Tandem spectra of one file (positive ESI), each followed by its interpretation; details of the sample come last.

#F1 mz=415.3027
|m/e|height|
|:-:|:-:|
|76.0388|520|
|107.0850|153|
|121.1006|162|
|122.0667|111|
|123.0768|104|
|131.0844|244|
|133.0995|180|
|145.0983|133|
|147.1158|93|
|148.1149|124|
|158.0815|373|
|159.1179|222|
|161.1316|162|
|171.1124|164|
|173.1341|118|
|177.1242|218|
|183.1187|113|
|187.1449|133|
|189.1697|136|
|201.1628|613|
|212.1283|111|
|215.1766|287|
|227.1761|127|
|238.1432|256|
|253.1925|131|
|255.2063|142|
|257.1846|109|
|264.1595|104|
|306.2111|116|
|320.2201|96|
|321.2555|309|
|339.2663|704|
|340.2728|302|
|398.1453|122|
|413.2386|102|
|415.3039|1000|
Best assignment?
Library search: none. No confident formula. Small ions: 161.1316 C12H17+, 158.0815 C7H12NO3+, 147.1158 C11H15+, 121.1006 C9H13+, 107.0850 C8H11+, 76.0388 C2H6NO2+. RT = 4.1 min

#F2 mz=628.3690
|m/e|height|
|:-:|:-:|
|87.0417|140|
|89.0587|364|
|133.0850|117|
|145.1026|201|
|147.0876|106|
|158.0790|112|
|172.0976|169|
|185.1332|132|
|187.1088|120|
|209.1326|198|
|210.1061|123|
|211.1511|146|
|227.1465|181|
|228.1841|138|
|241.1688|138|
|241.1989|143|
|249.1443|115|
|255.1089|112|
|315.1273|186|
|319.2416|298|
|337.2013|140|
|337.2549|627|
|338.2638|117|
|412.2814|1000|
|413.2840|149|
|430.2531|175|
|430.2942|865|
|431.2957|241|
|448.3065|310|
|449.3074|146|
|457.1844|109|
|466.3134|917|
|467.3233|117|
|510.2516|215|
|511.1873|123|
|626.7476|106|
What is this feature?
Likely formula C32H53NO11 ([M+H]+, ion C32H54NO11+). Class: Steroids and steroid derivatives. Estimated probability 0.81. RT = 4.1 min.
Possible structures for C32H53NO11 [M+H]+ (probability): CC(CCC(=O)NCC(=O)O)C1CCC2C3C(O)CC4CC(OC5OC(CO)C(O)C(O)C5O)CCC4(C)C3CC(O)C12C (in silico) (0.11); something else (0.89)
Peaks: m/z 89.0587 C4H9O2+; m/z 133.0850 C6H13O3+; m/z 185.1332 C14H17+; m/z 209.1326 C16H17+; m/z 255.1089 C12H17NO5+•; m/z 315.1273 C11H23O10+; m/z 319.2416 C24H31+; m/z 337.2013 C19H29O5+; m/z 412.2814 C23H40O6+•; m/z 430.2531 C22H38O8+•; m/z 430.2942 C26H40NO4+; m/z 448.3065 C26H42NO5+; m/z 466.3134 C26H44NO6+

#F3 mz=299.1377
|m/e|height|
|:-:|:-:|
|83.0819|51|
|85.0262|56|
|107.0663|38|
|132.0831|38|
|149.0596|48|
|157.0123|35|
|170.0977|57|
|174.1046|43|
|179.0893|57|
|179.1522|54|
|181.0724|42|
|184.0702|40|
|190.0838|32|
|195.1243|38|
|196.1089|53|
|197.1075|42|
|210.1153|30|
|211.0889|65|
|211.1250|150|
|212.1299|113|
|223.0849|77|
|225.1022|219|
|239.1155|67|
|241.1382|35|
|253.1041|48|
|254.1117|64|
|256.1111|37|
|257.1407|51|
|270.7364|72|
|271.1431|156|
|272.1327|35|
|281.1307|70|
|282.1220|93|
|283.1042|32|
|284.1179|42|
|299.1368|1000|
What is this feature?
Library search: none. No confident formula. Neutral losses: CO to 271.1431, C2H4O2 to 239.1155. RT = 4.0 min

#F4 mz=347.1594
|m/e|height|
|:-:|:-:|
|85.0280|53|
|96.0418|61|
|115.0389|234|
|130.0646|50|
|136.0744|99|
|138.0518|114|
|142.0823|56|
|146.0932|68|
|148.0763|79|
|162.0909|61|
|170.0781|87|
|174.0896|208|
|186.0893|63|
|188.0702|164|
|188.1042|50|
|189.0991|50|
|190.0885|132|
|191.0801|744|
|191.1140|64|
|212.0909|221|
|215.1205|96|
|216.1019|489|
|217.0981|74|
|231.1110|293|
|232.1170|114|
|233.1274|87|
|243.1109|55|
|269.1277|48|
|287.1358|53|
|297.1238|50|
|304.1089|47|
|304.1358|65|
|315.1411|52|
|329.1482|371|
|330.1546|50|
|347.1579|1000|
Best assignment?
Tentative composition C18H23N2O5+. Estimated probability 0.75. RT = 3.9 min.
Peaks: m/z 85.0280 C4H5O2+; m/z 115.0389 C5H7O3+; m/z 130.0646 C9H8N+; m/z 136.0744 C8H10NO+; m/z 148.0763 C9H10NO+; m/z 162.0909 C10H12NO+; m/z 188.0702 C11H10NO2+; m/z 191.0801 C10H11N2O2+; m/z 212.0909 C10H14NO4+; m/z 216.1019 C13H14NO2+; m/z 217.0981 C12H13N2O2+; m/z 231.1110 C13H15N2O2+; m/z 233.1274 C13H17N2O2+; m/z 243.1109 C14H15N2O2+; m/z 269.1277 C16H17N2O2+ (loss of C2H6O3); m/z 297.1238 C17H17N2O3+ (loss of CH6O2); m/z 329.1482 C18H21N2O4+ (loss of H2O); m/z 347.1579 precursor

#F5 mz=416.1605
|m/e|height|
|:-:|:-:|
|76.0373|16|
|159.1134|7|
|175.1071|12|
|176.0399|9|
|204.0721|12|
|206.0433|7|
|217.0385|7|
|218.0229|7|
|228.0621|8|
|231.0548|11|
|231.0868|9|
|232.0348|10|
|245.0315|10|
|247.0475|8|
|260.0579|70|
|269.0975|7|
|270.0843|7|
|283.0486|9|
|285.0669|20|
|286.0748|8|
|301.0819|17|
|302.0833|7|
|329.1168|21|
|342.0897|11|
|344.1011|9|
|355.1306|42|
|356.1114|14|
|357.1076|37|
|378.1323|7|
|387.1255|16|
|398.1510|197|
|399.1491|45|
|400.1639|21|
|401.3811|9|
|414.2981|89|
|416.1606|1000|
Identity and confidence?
Likely formula C21H22FN3O5 ([M+H]+, ion C21H23FN3O5+). Class: Quinolines and derivatives. Estimated probability 0.75. RT = 3.9 min.
Possible structures for C21H22FN3O5 [M+H]+ (probability): COc1c(N2CC3CCC(=O)NC3C2)c(F)cc2c(=O)c(C(=O)O)cn(C3CC3)c12 (0.48); COc1c(C2CC3CNCC3C(=O)N2)c(F)cc2c(=O)c(C(=O)O)cn(C3CC3)c12 (0.07); COc1c(N2CC3CCNC(=O)C3C2)c(F)cc2c(=O)c(C(=O)O)cn(C3CC3)c12 (0.04); something else (0.41)
Peaks: m/z 175.1071 C7H15N2O3+; m/z 228.0621 C8H10N3O5+; m/z 231.0548 C12H8FN2O2+; m/z 260.0579 C13H9FN2O3+•; m/z 301.0819 C15H13N2O5+; m/z 329.1168 C19H18FO4+ (loss of C2H5N3O); m/z 355.1306 C19H18FN3O3+•; m/z 398.1510 C21H21FN3O4+ (loss of H2O); m/z 416.1606 precursor

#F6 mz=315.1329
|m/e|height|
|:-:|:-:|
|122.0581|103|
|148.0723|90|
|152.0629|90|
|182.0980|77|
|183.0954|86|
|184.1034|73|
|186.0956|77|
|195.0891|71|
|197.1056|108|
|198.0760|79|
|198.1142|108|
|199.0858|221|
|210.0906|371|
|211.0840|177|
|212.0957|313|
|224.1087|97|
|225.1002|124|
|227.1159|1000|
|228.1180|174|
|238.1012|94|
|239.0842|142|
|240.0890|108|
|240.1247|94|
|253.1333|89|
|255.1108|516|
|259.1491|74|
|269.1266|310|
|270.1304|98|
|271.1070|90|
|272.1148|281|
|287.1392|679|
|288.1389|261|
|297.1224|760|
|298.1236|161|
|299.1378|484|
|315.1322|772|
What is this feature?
Likely formula C17H18N2O4 ([M+H]+, ion C17H19N2O4+). Estimated probability 0.90. RT = 4.1 min.
Possible structures for C17H18N2O4 [M+H]+ (probability): C=CC1=C(C)C(=O)NC1=Cc1[nH]c(C=O)c(CCC(=O)O)c1C (0.18); C=CC1=C(C)C(=Cc2[nH]c(C=O)c(CCC(=O)O)c2C)NC1=O (0.09); something else (0.73)
Peaks: m/z 197.1056 C13H13N2+; m/z 198.0760 C9H12NO4+; m/z 198.1142 C13H14N2+•; m/z 199.0858 C12H11N2O+; m/z 210.0906 C14H12NO+; m/z 211.0840 C10H13NO4+•; m/z 225.1002 C11H15NO4+•; m/z 240.0890 C14H12N2O2+•; m/z 253.1333 C16H17N2O+ (loss of CH2O3); m/z 255.1108 C15H15N2O2+ (loss of C2H4O2); m/z 269.1266 C16H17N2O2+ (loss of CH2O2); m/z 271.1070 C15H15N2O3+ (loss of C2H4O); m/z 272.1148 C15H16N2O3+•; m/z 287.1392 C16H19N2O3+ (loss of CO); m/z 297.1224 C17H17N2O3+ (loss of H2O); m/z 315.1322 precursor

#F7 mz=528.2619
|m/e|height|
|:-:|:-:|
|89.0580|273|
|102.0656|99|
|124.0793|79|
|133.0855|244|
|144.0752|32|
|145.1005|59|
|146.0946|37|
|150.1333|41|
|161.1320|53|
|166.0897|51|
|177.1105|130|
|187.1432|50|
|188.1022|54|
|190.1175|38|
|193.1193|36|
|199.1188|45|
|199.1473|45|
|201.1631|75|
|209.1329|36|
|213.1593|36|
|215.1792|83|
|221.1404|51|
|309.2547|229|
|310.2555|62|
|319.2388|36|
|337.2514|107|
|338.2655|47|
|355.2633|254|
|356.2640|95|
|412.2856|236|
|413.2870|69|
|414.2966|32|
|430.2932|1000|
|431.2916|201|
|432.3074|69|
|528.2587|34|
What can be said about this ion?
Likely formula C26H41NO8S ([M+H]+, ion C26H42NO8S+). Class: Steroids and steroid derivatives. Estimated probability 0.78. RT = 3.9 min.
Peaks: m/z 133.0855 C6H13O3+; m/z 145.1005 C11H13+; m/z 161.1320 C12H17+; m/z 166.0897 C6H16NO2S+; m/z 199.1473 C15H19+; m/z 201.1631 C15H21+; m/z 215.1792 C16H23+; m/z 337.2514 C24H33O+; m/z 355.2633 C24H35O2+; m/z 412.2856 C23H42NO3S+; m/z 430.2932 C26H40NO4+ (loss of H2O4S); m/z 432.3074 C26H42NO4+ (loss of O4S); m/z 528.2587 precursor

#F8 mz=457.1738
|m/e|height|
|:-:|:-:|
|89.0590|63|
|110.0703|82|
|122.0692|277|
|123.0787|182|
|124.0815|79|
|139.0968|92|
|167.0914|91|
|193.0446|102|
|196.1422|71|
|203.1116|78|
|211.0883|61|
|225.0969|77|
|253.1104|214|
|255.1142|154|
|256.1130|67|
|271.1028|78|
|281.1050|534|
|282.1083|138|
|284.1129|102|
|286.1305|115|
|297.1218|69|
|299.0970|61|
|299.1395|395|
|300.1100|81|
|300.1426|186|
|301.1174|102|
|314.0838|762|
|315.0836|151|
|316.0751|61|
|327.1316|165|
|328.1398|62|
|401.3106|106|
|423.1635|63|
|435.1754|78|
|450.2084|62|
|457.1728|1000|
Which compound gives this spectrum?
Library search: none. No confident formula. Small ions: 139.0968 C6H11N4+, 110.0703 C5H8N3+, 89.0590 C4H9O2+. RT = 4.0 min

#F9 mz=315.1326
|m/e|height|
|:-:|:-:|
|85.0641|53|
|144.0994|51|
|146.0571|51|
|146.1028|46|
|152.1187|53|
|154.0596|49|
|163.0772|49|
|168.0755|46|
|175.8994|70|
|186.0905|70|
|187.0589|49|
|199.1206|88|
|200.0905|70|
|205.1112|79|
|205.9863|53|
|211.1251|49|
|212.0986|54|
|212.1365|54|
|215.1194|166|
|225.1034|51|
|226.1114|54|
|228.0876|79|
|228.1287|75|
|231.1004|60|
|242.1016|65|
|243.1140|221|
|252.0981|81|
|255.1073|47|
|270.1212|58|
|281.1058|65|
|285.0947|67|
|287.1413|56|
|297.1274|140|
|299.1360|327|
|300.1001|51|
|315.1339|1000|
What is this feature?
Tentative composition C17H19N2O4+. This scan alone may not settle the call. RT = 4.0 min

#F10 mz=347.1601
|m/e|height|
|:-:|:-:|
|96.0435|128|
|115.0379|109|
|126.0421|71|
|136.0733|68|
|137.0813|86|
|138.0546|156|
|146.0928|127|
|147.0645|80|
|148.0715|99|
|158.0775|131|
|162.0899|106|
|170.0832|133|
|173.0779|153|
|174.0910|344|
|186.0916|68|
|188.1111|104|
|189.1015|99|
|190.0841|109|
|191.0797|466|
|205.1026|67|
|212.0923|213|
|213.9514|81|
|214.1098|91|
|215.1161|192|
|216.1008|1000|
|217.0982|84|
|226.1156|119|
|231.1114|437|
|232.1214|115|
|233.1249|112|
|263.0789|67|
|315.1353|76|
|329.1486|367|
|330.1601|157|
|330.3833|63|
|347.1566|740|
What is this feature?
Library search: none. Formula candidates: C18H23N2O5+ (80% of fragment height). The first would be C18H22N2O5 as [M+H]+. If C18H23N2O5+: fragment formulas: 329.1486 C18H21N2O4+, 231.1114 C13H15N2O2+, 216.1008 C13H14NO2+, 215.1161 C13H15N2O+, 212.0923 C10H14NO4+, 189.1015 C11H13N2O+, 186.0916 C12H12NO+, 174.0910 C11H12NO+, 147.0645 C6H11O4+, 138.0546 C7H8NO2+, 137.0813 C5H13O4+, 115.0379 C5H7O3+, 96.0435 C5H6NO+. Neutral losses: H2O to 329.1486, C5H8O4 to 215.1161. RT = 3.9 min

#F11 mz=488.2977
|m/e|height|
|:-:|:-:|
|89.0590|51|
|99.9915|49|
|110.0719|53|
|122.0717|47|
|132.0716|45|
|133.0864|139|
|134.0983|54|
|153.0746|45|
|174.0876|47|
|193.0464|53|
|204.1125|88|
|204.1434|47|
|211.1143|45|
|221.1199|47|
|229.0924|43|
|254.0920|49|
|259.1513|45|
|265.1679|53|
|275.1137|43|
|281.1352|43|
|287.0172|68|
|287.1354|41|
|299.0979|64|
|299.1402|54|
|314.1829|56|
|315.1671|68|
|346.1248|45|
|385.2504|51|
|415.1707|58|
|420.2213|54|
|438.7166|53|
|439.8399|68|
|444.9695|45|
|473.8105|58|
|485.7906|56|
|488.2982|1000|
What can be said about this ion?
Tentative composition C26H43NNaO6+. Estimated probability 0.57. RT = 4.0 min.
Peaks: m/z 122.0717 C8H10O+•; m/z 153.0746 C5H13O5+; m/z 174.0876 C9H13NNaO+; m/z 193.0464 C8H10NaO4+; m/z 221.1199 C16H15N+•; m/z 259.1513 C11H24NaO5+; m/z 265.1679 C15H23NO3+•; m/z 275.1137 C13H18NNaO4+•; m/z 281.1352 C13H22NaO5+; m/z 287.1354 C13H21NO6+•; m/z 314.1829 C18H27NaO3+•; m/z 315.1671 C15H25NO6+•; m/z 346.1248 C16H21NNaO6+; m/z 488.2982 precursor

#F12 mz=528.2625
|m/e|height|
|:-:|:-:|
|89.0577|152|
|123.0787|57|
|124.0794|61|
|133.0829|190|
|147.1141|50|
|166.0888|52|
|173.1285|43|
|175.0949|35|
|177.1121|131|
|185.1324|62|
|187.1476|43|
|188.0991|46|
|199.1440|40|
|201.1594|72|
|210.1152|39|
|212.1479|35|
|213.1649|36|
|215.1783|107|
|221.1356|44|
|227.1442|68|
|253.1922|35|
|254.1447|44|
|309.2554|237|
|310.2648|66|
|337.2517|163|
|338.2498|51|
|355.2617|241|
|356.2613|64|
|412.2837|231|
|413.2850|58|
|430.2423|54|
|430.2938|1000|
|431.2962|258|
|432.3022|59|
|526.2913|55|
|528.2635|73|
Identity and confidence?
Likely formula C26H41NO8S ([M+H]+, ion C26H42NO8S+). Class: Steroids and steroid derivatives. Estimated probability 0.77. RT = 3.9 min.
Peaks: m/z 166.0888 C6H16NO2S+; m/z 177.1121 C8H17O4+; m/z 185.1324 C14H17+; m/z 187.1476 C14H19+; m/z 215.1783 C16H23+; m/z 221.1356 C14H21S+; m/z 309.2554 C23H33+; m/z 337.2517 C24H33O+; m/z 338.2498 C20H36NOS+; m/z 355.2617 C24H35O2+; m/z 356.2613 C20H38NO2S+; m/z 412.2837 C23H40O6+•; m/z 430.2938 C26H40NO4+ (loss of H2O4S); m/z 528.2635 precursor

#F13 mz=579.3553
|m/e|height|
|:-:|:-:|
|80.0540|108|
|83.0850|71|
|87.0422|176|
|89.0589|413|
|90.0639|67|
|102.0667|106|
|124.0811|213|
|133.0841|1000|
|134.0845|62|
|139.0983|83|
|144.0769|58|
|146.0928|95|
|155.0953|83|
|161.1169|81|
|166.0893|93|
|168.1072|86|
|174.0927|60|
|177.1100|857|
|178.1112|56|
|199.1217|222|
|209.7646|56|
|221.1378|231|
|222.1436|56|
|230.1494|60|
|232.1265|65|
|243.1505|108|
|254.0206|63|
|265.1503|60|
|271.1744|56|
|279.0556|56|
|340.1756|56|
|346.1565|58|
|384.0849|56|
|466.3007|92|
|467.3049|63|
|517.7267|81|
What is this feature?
Tentative composition C32H51O9+. This scan alone may not settle the call. Some main peaks are unassigned, so the spectrum may be mixed. RT = 4.0 min

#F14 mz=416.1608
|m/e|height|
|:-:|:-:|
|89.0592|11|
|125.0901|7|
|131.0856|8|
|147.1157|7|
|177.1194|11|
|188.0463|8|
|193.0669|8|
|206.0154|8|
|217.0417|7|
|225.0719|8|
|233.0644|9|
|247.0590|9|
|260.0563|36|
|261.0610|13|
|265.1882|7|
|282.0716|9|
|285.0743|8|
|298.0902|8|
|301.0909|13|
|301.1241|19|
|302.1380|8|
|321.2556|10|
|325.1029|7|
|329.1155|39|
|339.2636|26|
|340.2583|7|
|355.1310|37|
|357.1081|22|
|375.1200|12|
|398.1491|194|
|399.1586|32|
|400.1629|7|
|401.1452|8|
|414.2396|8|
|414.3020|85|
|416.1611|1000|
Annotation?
Tentative composition C21H23FN3O5+. Estimated probability 0.58. RT = 4.0 min.
Possible structures for C21H22FN3O5 [M+H]+ (probability): COc1c(N2CC3CCC(=O)NC3C2)c(F)cc2c(=O)c(C(=O)O)cn(C3CC3)c12 (0.38); COc1c(N2CC3CCNC(=O)C3C2)c(F)cc2c(=O)c(C(=O)O)cn(C3CC3)c12 (0.05); something else (0.57)
Peaks: m/z 188.0463 C6H7FN3O3+; m/z 225.0719 C15H10FO+; m/z 247.0590 C13H11O5+; m/z 260.0563 C13H10NO5+; m/z 285.0743 C16H13O5+; m/z 301.1241 C18H18FO3+; m/z 398.1491 C21H21FN3O4+ (loss of H2O); m/z 399.1586 C21H22FN3O4+•; m/z 416.1611 precursor

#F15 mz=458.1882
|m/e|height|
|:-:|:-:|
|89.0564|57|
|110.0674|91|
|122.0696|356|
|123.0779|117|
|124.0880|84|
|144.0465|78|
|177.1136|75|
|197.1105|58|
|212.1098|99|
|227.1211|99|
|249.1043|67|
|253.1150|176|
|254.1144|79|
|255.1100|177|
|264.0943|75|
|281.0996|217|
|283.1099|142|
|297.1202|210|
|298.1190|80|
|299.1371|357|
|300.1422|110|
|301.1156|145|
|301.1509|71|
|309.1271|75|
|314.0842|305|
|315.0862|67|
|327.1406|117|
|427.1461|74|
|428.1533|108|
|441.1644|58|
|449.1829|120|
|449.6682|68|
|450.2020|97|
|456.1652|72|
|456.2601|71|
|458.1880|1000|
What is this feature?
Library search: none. No confident formula. Neutral losses: CH5N to 427.1461, C8H13NO5 to 255.1100. RT = 4.0 min

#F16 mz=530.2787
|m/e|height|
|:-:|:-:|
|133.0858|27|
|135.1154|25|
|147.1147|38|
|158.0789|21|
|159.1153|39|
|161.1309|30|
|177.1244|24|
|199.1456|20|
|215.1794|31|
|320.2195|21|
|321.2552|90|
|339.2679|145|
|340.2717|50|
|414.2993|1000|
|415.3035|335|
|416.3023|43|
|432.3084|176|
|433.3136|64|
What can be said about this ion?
[M+H]+ of C26H43NO8S; probably glycodeoxycholic acid 3-sulfate, CC(CCC(=O)NCC(=O)O)C1CCC2C3CCC4CC(OS(=O)(=O)O)CCC4(C)C3CC(O)C12C or a near isomer. Class: Steroids and steroid derivatives. Estimated probability 0.80. RT = 4.1 min.
Possible structures for C26H43NO8S [M+H]+ (probability): glycodeoxycholic acid 3-sulfate, CC(CCC(=O)NCC(=O)O)C1CCC2C3CCC4CC(OS(=O)(=O)O)CCC4(C)C3CC(O)C12C (0.37); CC(CCC(=O)NCC(=O)O)C1CCC2C3C(O)CC4CC(OS(=O)(=O)O)CCC4(C)C3CCC12C (0.08); glycochenodeoxycholic acid 7-sulfate, CC(CCC(=O)NCC(=O)O)C1CCC2C3C(OS(=O)(=O)O)CC4CC(O)CCC4(C)C3CCC12C (0.05); something else (0.50)
Peaks: m/z 321.2552 C24H33+; m/z 339.2679 C24H35O+; m/z 432.3084 C26H42NO4+ (loss of H2O4S)

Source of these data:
Organism or sample type: Homo sapiens
Acquired on: maXis
Study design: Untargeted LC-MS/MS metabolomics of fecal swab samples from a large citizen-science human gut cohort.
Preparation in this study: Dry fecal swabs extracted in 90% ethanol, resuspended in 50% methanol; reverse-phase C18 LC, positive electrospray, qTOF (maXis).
Clinical group: unhealthy (not otherwise specified)
Material: feces
Extract: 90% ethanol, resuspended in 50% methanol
Dataset: AmericanGut3K dataset
Accession: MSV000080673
